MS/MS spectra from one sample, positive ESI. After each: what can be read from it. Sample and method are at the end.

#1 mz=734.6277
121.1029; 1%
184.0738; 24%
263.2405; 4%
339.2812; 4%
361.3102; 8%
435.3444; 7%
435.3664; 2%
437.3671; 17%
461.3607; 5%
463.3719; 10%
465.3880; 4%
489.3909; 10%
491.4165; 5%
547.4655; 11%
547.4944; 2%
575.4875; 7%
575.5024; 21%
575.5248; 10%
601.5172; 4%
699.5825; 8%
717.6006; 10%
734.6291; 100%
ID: Precursor loses NH3 to 717.6006. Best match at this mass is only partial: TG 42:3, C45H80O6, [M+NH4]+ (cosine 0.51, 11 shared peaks). RT 9.0 min.

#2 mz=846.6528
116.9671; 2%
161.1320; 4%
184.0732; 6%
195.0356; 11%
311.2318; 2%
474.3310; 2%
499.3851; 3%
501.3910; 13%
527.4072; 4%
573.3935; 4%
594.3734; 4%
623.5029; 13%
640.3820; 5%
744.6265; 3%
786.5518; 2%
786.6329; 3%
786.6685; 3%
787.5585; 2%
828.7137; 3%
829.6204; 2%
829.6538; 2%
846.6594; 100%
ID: Precursor loses C2H4O2 to 786.6329. Small ions: 161.1320 C12H17+. RT 9.1 min.

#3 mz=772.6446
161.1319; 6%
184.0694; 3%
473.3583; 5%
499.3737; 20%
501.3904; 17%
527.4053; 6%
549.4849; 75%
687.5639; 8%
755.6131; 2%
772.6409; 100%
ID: Tentative composition C46H87NNaO6+. This ion alone may not settle the call. Confidence 0.53. RT 9.3 min.
Assigned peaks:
  772.6409: C46H87NNaO6+ precursor
  527.4053: C32H56NaO4+
  501.3904: C30H54NaO4+
  499.3737: C30H52NaO4+
  473.3583: C28H50NaO4+
  161.1319: C12H17+

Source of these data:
Species: Homo sapiens
Material: plasma
Method: QTOF positive mode
Project: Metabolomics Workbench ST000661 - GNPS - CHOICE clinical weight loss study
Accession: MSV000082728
